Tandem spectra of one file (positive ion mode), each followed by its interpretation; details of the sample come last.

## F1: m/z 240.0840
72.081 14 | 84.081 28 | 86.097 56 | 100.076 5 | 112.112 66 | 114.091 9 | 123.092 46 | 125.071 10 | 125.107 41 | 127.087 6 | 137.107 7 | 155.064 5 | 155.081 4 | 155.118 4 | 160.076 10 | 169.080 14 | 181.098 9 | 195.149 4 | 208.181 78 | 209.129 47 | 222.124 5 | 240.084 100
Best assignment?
Tentative composition C9H15NNaO5+. This ion alone may not settle the call. Observed at 193 s.

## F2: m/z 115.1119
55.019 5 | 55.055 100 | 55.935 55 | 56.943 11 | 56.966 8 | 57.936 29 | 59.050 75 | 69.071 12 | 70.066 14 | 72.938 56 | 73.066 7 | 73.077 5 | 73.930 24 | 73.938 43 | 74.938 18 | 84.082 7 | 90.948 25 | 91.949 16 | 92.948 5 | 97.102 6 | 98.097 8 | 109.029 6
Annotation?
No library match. No formula scored well. Losses from the precursor: C2H6O to 69.071, C4H8 to 59.050. By mass alone: 97.102 C7H13+, 84.082 C5H10N+, 70.066 C4H8N+, 69.071 C5H9+. Observed at 209 s.

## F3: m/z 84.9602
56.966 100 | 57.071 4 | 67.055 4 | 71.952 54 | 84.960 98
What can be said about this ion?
Reads as inorganic or metal-containing ion. This scan alone may not settle the call. Confidence 0.78. Observed at 196 s.

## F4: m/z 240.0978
70.066 11 C4H8N+ | 72.081 3 | 86.097 13 | 111.092 17 C6H11N2+ | 112.076 4 C6H10NO+ | 114.092 5 C6H12NO+ | 125.107 4 | 155.118 4 | 163.087 6 C9H11N2O+ (CH3NO3 lost) | 164.082 41 C8H10N3O+ (C2H4O3 lost) | 181.097 12 C9H13N2O2+ (CHNO2 lost) | 210.087 100 C9H12N3O3+ (CH2O lost) | 222.160 37 | 240.098 7 C10H14N3O4+ precursor
Which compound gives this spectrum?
C10H14N3O4+; most likely C10H13N3O4 as [M+H]+. No structure assigned. This scan alone may not settle the call. Confidence 0.71. Observed at 207 s.

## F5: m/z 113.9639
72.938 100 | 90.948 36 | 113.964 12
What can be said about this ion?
Probably not a sample metabolite as such: iron adduct ion, FeC2H4NO+. Confidence 0.96. Observed at 191 s.

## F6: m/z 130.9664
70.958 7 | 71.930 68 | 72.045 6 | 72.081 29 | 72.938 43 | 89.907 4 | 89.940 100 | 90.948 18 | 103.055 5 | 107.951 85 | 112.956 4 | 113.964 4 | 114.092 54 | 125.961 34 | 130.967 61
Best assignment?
Reads as inorganic or metal-containing ion. Confidence 0.80. Observed at 194 s.

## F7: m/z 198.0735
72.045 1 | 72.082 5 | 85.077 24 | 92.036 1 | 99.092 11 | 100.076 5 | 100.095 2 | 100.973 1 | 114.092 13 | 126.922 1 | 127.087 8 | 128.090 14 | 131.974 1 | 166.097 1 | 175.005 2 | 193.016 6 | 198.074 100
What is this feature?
Composition C7H13NNaO4+; not identified further. This ion alone may not settle the call. Observed at 199 s.

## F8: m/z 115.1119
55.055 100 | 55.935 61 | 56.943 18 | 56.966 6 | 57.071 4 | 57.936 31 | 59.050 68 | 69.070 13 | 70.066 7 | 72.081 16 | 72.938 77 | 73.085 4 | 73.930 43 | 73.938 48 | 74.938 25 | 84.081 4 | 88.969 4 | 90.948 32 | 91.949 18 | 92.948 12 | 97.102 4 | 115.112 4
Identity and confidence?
C7H15O+; most likely C7H14O as [M+H]+. No structure assigned. Much of the strong signal is not assigned to this ion. Observed at 188 s.

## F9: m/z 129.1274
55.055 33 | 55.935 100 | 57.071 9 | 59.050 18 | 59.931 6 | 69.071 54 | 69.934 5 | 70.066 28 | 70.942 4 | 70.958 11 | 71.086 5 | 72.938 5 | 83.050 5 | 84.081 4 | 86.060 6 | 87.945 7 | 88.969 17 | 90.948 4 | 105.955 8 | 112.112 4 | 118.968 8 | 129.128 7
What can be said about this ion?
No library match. No formula scored well. By mass alone: 70.066 C4H8N+, 69.071 C5H9+. Possible markers: 70.066 (proline immonium). Observed at 188 s.

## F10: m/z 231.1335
69.070 4 C5H9+ | 84.081 5 C5H10N+ | 84.960 7 | 86.097 27 C5H12N+ | 99.092 9 C5H11N2+ | 100.076 12 C5H10NO+ | 100.095 10 | 101.080 8 | 115.039 6 C5H7O3+ | 118.050 8 C4H8NO3+ | 123.056 5 C6H7N2O+ | 128.107 100 C7H14NO+ | 144.102 9 C7H14NO2+ (C3H5NO2 lost) | 145.061 11 C5H9N2O3+ (C5H10O lost) | 167.081 14 C8H11N2O2+ (C2H8O2 lost) | 172.097 8 C8H14NO3+ (C2H5NO lost) | 174.900 5 | 181.097 4 C9H13N2O2+ (CH6O2 lost) | 182.101 33 | 197.940 5 | 214.125 6 | 231.131 5
Which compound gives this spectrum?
C10H19N2O4+; most likely C10H18N2O4 as [M+H]+. No structure assigned. Confidence 0.81. Observed at 203 s.

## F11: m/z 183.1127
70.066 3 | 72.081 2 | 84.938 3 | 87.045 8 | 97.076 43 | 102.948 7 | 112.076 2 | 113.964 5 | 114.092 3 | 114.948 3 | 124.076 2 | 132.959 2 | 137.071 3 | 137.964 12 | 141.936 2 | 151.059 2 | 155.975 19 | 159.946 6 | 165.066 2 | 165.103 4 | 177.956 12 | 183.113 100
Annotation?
C9H15N2O2+; most likely C9H14N2O2 as [M+H]+. No structure assigned. Observed at 176 s.

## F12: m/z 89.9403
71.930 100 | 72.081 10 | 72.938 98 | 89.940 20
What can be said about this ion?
Reads as inorganic or metal-containing ion. Confidence 0.80. Observed at 175 s.

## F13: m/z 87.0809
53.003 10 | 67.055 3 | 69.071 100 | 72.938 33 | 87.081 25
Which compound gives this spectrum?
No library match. No formula scored well. Losses from the precursor: H2O to 69.071. By mass alone: 69.071 C5H9+. Observed at 179 s.

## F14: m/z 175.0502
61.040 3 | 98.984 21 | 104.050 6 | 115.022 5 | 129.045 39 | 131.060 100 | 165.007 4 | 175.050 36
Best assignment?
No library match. Tentative formulas, best first: C9H7N2O2+, score 0.93. If C9H7N2O2+: fragment formulas: 131.060 C8H7N2+, 129.045 C8H5N2+, 104.050 C7H6N+. Losses from the precursor: CO2 to 131.060, CH2O2 to 129.045. Observed at 210 s.

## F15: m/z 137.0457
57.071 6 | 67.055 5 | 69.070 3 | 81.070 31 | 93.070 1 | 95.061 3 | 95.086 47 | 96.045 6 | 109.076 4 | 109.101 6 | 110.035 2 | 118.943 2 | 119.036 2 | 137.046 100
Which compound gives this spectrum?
C5H5N4O+; most likely C5H4N4O as [M+H]+. No structure assigned. Observed at 179 s.

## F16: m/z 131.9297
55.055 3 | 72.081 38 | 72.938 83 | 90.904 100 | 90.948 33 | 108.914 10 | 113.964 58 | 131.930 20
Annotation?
Reads as inorganic or metal-containing ion. Confidence 0.80. Observed at 188 s.

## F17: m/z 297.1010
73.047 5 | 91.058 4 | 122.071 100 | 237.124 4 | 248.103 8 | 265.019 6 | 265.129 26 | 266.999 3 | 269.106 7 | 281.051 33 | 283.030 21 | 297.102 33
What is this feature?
Reads as siloxane background ion. Confidence 0.95. Observed at 188 s.

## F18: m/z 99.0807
53.039 5 C4H5+ (C2H6O lost) | 55.055 15 C4H7+ (C2H4O lost) | 56.943 15 | 56.966 4 | 57.034 5 C3H5O+ (C3H6 lost) | 57.936 26 | 57.943 16 | 71.050 12 C4H7O+ (C2H4 lost) | 72.938 8 | 73.938 8 | 79.055 24 | 81.070 100 C6H9+ (H2O lost) | 99.081 30 C6H11O+ precursor
Best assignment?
Tentative composition C6H11O+. Confidence 0.87. Observed at 186 s.
Structure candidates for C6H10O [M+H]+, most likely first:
4-hexen-3-one, CC=CC(=O)CC 0.15
Cyclohexanone, O=C1CCCCC1 0.04
3-methylcyclopentanone, CC1CCC(=O)C1 0.03
other 0.78

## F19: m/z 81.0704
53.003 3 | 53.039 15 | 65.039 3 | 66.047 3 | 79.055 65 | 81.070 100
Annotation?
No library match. No formula scored well. Losses from the precursor: C2H4 to 53.039. By mass alone: 79.055 C6H7+. Observed at 181 s.

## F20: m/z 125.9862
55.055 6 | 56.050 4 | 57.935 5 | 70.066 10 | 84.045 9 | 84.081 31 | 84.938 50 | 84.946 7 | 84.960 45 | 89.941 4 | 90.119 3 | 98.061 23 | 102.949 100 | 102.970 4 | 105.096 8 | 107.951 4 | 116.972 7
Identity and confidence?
Reads as inorganic or metal-containing ion. Confidence 0.80. Observed at 173 s.

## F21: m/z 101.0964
55.055 75 C4H7+ (C2H6O lost) | 59.050 12 C3H7O+ (C3H6 lost) | 75.045 3 | 83.050 4 | 83.086 100 C6H11+ (H2O lost) | 101.096 20 C6H13O+ precursor
What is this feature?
C6H13O+; most likely C6H12O as [M+H]+. No structure assigned. Confidence 0.74. Observed at 213 s.

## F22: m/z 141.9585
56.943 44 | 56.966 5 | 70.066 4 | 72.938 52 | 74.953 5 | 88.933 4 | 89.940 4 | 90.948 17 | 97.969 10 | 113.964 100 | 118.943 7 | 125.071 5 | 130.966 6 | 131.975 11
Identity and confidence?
Reads as inorganic or metal-containing ion. Confidence 0.80. Observed at 206 s.

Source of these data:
Organism: Caenorhabditis elegans
Instrument: Q Exactive HF
Preparation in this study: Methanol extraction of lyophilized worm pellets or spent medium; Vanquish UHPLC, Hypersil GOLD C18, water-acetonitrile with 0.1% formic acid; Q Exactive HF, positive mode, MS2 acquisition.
Method: MS2 acquisition: top5
Genotype: wild type (N2)
Material: spent medium (exo-metabolome)
Data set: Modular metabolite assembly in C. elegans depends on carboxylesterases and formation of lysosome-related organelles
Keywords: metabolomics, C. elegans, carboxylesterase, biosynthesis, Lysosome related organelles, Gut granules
